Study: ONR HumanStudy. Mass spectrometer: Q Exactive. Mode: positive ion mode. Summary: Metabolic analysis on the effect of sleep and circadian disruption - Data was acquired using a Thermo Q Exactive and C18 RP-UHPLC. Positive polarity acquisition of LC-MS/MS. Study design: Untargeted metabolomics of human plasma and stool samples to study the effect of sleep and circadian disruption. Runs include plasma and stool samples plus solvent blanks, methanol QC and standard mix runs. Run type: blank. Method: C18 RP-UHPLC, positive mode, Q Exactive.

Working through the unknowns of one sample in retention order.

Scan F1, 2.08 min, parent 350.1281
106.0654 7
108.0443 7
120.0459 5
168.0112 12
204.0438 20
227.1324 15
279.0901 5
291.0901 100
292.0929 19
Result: Unassigned.

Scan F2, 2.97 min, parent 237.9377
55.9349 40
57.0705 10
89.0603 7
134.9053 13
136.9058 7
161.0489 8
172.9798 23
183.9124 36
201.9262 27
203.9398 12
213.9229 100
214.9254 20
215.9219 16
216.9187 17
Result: Reads as inorganic or metal-containing ion. Estimated probability 0.80.

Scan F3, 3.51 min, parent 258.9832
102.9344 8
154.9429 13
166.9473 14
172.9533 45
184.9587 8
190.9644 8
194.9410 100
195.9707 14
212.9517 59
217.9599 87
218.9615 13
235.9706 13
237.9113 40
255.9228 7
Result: Reads as inorganic or metal-containing ion. Estimated probability 0.80.
